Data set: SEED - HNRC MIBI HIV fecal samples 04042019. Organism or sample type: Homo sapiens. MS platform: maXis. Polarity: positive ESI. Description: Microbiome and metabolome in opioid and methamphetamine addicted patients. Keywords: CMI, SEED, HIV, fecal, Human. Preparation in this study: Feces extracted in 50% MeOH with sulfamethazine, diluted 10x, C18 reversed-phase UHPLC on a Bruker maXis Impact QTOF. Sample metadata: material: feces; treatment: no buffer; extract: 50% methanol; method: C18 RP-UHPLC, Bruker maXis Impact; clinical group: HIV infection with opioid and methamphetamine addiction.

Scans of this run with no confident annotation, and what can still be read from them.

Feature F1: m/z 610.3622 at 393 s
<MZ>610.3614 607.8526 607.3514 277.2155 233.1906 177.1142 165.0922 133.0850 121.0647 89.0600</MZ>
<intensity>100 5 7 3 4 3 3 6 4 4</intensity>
<label>"" "" "" "C18H29O2+" "C16H25O+" "" "C10H13O2+" "" "C8H9O+" ""</label>
Assignment: Best ion formula, uncertain: C33H48N5O6+. Another ion of the same compound would help confirm this.

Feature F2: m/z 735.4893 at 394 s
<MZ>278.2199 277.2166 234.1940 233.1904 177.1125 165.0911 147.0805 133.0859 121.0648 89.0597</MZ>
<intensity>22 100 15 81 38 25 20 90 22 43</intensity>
<label>"" "C18H29O2+" "" "C16H25O+" "C8H17O4+" "C10H13O2+" "C10H11O+" "C6H13O3+" "C8H9O+" "C4H9O2+"</label>
Assignment: [M+H]+ of C38H70O13; a weak lead is CCCCCCCCc1ccc(OCCOCCOCCOCCOCCOCCOCCOCCOCCOCCOCCOCCO)cc1 or something close to it.
Candidates for C38H70O13 [M+H]+, with the chance of each: CC(C)(C)CC(C)(C)c1ccc(OCCOCCOCCOCCOCCOCCOCCOCCOCCOCCOCCOCCO)cc1 30%; CCCCCCCCc1ccc(OCCOCCOCCOCCOCCOCCOCCOCCOCCOCCOCCOCCO)cc1 16%; something else 54%

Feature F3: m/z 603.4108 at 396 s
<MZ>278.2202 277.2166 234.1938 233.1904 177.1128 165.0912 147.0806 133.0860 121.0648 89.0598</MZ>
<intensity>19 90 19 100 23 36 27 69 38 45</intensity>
<label>"" "C18H29O2+" "" "C16H25O+" "C8H17O4+" "C10H13O2+" "C10H11O+" "C6H13O3+" "C8H9O+" "C4H9O2+"</label>
Assignment: [M+H]+ of C32H58O10; best candidate, uncertain: Igepal CA, CC(C)(C)CC(C)(C)c1ccc(OCCOCCOCCOCCOCCOCCOCCOCCOCCO)cc1.
Candidates for C32H58O10 [M+H]+, with the chance of each: Igepal CA, CC(C)(C)CC(C)(C)c1ccc(OCCOCCOCCOCCOCCOCCOCCOCCOCCO)cc1 55%; something else 45%

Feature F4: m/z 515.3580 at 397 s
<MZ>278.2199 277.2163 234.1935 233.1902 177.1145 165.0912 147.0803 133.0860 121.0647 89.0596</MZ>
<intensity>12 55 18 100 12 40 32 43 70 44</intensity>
<label>"" "C18H29O2+" "" "C16H25O+" "" "C10H13O2+" "C10H11O+" "" "C8H9O+" ""</label>
Assignment: [M+H]+ of C28H50O8; best candidate, uncertain: CC(C)(C)CC(C)(C)c1ccc(OCCOCCOCCOCCOCCOCCOCCO)cc1.
Candidates for C28H50O8 [M+H]+, with the chance of each: CC(C)(C)CC(C)(C)c1ccc(OCCOCCOCCOCCOCCOCCOCCO)cc1 64%; CCCCCCCCc1ccc(OCCOCCOCCOCCOCCOCCOCCO)cc1 3%; something else 33%

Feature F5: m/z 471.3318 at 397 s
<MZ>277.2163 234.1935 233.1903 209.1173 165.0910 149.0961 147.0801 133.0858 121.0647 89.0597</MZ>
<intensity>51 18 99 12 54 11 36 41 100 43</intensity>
<label>"C18H29O2+" "" "C16H25O+" "C12H17O3+" "C10H13O2+" "C10H13O+" "C10H11O+" "" "C8H9O+" ""</label>
Assignment: [M+H]+ of C26H46O7; best candidate, uncertain: CC(C)(C)CC(C)(C)c1ccc(OCCOCCOCCOCCOCCOCCO)cc1.
Candidates for C26H46O7 [M+H]+, with the chance of each: CC(C)(C)CC(C)(C)c1ccc(OCCOCCOCCOCCOCCOCCO)cc1 64%; something else 36%

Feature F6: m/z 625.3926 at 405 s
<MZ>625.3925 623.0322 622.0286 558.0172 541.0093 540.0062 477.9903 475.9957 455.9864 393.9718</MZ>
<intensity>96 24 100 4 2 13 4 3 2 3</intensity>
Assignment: The ion is C32H58NaO10+. Another ion of the same compound would help confirm this. Some main peaks are unassigned, so the spectrum may be mixed.

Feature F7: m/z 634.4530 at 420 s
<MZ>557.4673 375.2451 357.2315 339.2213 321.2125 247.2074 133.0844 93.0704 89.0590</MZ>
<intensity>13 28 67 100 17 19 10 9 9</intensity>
<label>"" "" "" "" "" "C17H27O+" "C6H13O3+" "C7H9+" "C4H9O2+"</label>
Assignment: The ion is C33H64NO10+. This scan alone may not settle the call.

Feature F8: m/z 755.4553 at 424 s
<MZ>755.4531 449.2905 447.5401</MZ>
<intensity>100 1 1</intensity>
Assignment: Ion C38H68NaO13+, likely [M+Na]+ of C38H68O13; structure open. Another ion of the same compound would help confirm this.

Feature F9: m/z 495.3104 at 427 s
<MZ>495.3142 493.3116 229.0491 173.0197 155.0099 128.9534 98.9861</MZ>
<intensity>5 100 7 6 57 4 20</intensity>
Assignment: Best ion formula, uncertain: C24H48O8P+. This scan alone may not settle the call. Some main peaks are unassigned, so the spectrum may be mixed.

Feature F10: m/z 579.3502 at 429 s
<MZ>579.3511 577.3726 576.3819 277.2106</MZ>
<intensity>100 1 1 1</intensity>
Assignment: The ion is C30H52NaO9+. Another ion of the same compound would help confirm this.

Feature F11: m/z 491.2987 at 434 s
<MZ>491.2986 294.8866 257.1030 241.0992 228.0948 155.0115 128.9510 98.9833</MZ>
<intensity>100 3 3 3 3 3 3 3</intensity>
<label>"precursor" "" "C12H17O6+" "" "" "" "" ""</label>
Assignment: Best ion formula, uncertain: C26H44NaO7+. This scan alone may not settle the call.

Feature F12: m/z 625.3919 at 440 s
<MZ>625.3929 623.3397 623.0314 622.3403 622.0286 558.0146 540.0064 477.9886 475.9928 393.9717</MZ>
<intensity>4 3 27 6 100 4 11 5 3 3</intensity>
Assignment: The ion is C32H58NaO10+. Another ion of the same compound would help confirm this. Some main peaks are unassigned, so the spectrum may be mixed.

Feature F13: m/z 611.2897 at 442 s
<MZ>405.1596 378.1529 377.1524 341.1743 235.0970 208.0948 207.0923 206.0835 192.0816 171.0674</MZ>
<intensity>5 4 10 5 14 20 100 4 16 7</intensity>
<label>"" "" "" "" "" "" "" "" "C14H10N+" ""</label>
Assignment: Ion C35H40ClN6O2+, likely [M+H]+ of C35H39ClN6O2; structure open. Likely class: Benzene and substituted derivatives.

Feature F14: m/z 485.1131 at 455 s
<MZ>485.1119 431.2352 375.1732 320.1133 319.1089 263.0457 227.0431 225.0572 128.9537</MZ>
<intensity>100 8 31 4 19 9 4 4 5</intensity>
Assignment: Best ion formula, uncertain: C23H21F3N2NaO3S+. Another ion of the same compound would help confirm this.

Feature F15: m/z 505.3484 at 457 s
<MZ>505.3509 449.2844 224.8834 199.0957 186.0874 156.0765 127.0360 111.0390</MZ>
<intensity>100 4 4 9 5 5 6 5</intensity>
<label>"precursor" "C24H42NaO6+ loss of C4H8" "" "C10H15O4+" "" "" "C4H8NaO3+" ""</label>
Assignment: Best ion formula, uncertain: C28H50NaO6+. This scan alone may not settle the call.

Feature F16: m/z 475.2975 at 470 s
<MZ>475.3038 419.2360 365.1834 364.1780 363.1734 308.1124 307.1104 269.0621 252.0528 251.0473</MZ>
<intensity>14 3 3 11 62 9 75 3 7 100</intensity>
<label>"" "" "" "" "C20H28O4P+" "" "C16H20O4P+" "" "" ""</label>
Assignment: Ion C28H44O4P+, likely [M+H]+ of C28H43O4P; structure open. Likely class: Organic phosphoric acids and derivatives.
Candidates for C28H43O4P [M+H]+, with the chance of each: bis(2,4-ditert-butylphenyl) hydrogen phosphate, CC(C)(C)c1ccc(OP(=O)(O)Oc2ccc(C(C)(C)C)cc2C(C)(C)C)c(C(C)(C)C)c1 30%; bis(2,6-ditert-butylphenyl) hydrogen phosphate, CC(C)(C)c1cccc(C(C)(C)C)c1OP(=O)(O)Oc1c(C(C)(C)C)cccc1C(C)(C)C 7%; CC(C)(C)CC(C)(C)c1ccc(OP(=O)(O)Oc2ccc(C(C)(C)CC(C)(C)C)cc2)cc1 4%; bis(3,5-ditert-butylphenyl) hydrogen phosphate, CC(C)(C)c1cc(OP(=O)(O)Oc2cc(C(C)(C)C)cc(C(C)(C)C)c2)cc(C(C)(C)C)c1 3%; something else 56%

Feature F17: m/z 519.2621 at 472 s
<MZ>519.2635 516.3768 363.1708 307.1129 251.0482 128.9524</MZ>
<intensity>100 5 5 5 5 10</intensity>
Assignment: Best ion formula, uncertain: C32H36N2NaO3+. Another ion of the same compound would help confirm this.

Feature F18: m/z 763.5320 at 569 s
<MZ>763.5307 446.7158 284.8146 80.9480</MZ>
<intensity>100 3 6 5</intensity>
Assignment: The ion is C42H76NaO10+. Another ion of the same compound would help confirm this.

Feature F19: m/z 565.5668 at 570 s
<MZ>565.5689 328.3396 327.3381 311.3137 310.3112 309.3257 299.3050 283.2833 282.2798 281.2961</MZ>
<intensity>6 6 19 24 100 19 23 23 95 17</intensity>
<label>"precursor" "" "C20H43N2O+" "" "C20H40NO+" "C20H41N2+" "C18H39N2O+" "" "C18H36NO+" "C18H37N2+"</label>
Assignment: [M+H]+ of C36H72N2O2; probably N-[2-(hexadecanoylamino)ethyl]octadecanamide, CCCCCCCCCCCCCCCCCC(=O)NCCNC(=O)CCCCCCCCCCCCCCC or a near isomer.
Candidates for C36H72N2O2 [M+H]+, with the chance of each: N-[2-(hexadecanoylamino)ethyl]octadecanamide, CCCCCCCCCCCCCCCCCC(=O)NCCNC(=O)CCCCCCCCCCCCCCC 73%; something else 27%

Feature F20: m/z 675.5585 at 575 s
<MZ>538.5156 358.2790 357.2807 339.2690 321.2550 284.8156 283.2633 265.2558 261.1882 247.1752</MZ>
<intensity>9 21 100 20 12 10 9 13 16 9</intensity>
<label>"" "" "C24H37O2+" "C24H35O+" "C24H33+" "" "C18H35O2+" "" "" ""</label>
Assignment: Ion C42H75O6+, likely [M+H]+ of C42H74O6; structure open. This scan alone may not settle the call.
Candidates for C42H74O6 [M+H]+, with the chance of each: CCCCCCC(O)CCCCCCCCCCC(=O)OC1CCC2(C)C(CCC3C2CC(O)C2(C)C(C(C)CCC(=O)O)CCC32)C1 (in silico) 7%; CCCCCCC(O)CCCCCCCCCCC(=O)OC1CCC2(C)C(C1)CC(O)C1C2CCC2(C)C(C(C)CCC(=O)O)CCC12 (in silico) 5%; something else 88%

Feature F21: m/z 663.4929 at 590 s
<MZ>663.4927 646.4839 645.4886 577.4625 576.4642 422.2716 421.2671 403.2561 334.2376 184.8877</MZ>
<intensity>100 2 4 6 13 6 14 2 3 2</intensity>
<label>"precursor" "" "" "" "C35H62NO5+ loss of CH6NNaO2" "" "C21H38N2NaO5+" "C21H36N2NaO4+" "" ""</label>
Assignment: [M+Na]+ of C36H68N2O7; a weak lead is Topostin D (D640), CCCCCCCCCCCCCC(CC(=O)NCC(=O)NC(CO)C(=O)O)OC(=O)CCCCCCCCCCCC(C)C or something close to it.
Candidates for C36H68N2O7 [M+Na]+, with the chance of each: CC(C)CCCCCCCCCCCC(=O)OC(CCCCCCCCCCC(C)C)CC(=O)NCC(=O)NC(CO)C(=O)O 30%; Topostin D (D640), CCCCCCCCCCCCCC(CC(=O)NCC(=O)NC(CO)C(=O)O)OC(=O)CCCCCCCCCCCC(C)C 11%; NAGlySer 15:0/16:0, CCCCCCCCCCCCCCC(=O)OC(CCCCCCCC)CCCCCCC(=O)NCC(=O)NC(CO)C(=O)O 4%; CC(C)CCCCCCCCCCCC(CC(=O)NCC(=O)NC(CO)C(=O)O)OC(=O)CCCCCCCCCCC(C)C (in silico) 3%; something else 52%

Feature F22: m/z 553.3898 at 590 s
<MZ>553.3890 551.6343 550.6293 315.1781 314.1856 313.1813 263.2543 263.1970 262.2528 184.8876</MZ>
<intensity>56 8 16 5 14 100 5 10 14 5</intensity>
<label>"precursor" "" "" "" "" "" "" "C15H28NaO2+" "" ""</label>
Assignment: Best ion formula, uncertain: C30H58NaO5S+.
Candidates for C30H58O5S [M+Na]+, with the chance of each: Didodecyl 3,3'-sulphinylbispropionate, CCCCCCCCCCCCOC(=O)CC[S+]([O-])CCC(=O)OCCCCCCCCCCCC 37%; something else 63%

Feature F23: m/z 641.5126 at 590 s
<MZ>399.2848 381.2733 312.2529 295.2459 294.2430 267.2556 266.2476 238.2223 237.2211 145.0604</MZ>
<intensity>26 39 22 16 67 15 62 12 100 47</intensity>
<label>"C21H39N2O5+" "C21H37N2O4+" "C18H34NO3+" "" "C18H32NO2+" "" "C17H32NO+" "" "C16H29O+" "C5H9N2O3+"</label>
Assignment: Ion C36H69N2O7+, likely [M+H]+ of C36H68N2O7; structure open. This scan alone may not settle the call.
Candidates for C36H68N2O7 [M+H]+, with the chance of each: Topostin D (D640), CCCCCCCCCCCCCC(CC(=O)NCC(=O)NC(CO)C(=O)O)OC(=O)CCCCCCCCCCCC(C)C 17%; CC(C)CCCCCCCCCCCC(=O)OC(CCCCCCCCCCC(C)C)CC(=O)NCC(=O)NC(CO)C(=O)O 16%; NAGlySer 15:0/16:0, CCCCCCCCCCCCCCC(=O)OC(CCCCCCCC)CCCCCCC(=O)NCC(=O)NC(CO)C(=O)O 10%; something else 57%

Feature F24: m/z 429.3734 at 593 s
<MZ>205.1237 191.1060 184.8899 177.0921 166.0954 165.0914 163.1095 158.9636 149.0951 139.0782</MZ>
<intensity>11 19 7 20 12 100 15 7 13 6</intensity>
<label>"C13H17O2+" "C12H15O2+" "" "C11H13O2+" "" "C10H13O2+" "" "" "C10H13O+" ""</label>
Assignment: The ion is C29H49O2+. Likely class: Prenol lipids. This scan alone may not settle the call.
Candidates for C29H48O2 [M+H]+, with the chance of each: C=C(C)CCCC(C)CCCC(C)CCCC1(C)CCc2c(C)c(O)c(C)c(C)c2O1 30%; C=C(C)C(CCC(C)CCCC(C)C)CCC1(C)CCc2c(C)c(O)c(C)c(C)c2O1 3%; something else 67%

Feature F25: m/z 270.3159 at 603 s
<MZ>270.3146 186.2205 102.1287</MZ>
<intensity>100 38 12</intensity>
<label>"precursor" "C12H28N+ loss of C6H12" "C6H16N+"</label>
Assignment: The ion is C18H40N+. Likely class: Organonitrogen compounds.

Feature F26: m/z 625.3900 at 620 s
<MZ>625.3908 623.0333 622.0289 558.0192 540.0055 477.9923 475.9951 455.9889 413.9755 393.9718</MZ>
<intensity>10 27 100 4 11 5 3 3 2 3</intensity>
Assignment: The ion is C32H58NaO10+. Another ion of the same compound would help confirm this. Some main peaks are unassigned, so the spectrum may be mixed.

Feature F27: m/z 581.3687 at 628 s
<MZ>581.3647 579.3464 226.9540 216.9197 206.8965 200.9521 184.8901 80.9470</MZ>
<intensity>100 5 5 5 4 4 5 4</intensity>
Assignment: The ion is C30H54NaO9+. Another ion of the same compound would help confirm this.

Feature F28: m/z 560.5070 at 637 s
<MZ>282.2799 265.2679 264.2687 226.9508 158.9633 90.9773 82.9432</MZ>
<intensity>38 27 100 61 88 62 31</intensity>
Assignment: Reads as inorganic or metal-containing ion.

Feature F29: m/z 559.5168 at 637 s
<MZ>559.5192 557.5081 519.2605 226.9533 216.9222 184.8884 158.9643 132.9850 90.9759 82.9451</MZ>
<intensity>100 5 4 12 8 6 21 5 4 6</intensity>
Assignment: Reads as inorganic or metal-containing ion.

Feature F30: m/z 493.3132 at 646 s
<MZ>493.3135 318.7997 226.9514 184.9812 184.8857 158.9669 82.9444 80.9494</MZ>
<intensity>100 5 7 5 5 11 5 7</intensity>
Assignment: The ion is C26H46NaO7+. Another ion of the same compound would help confirm this.
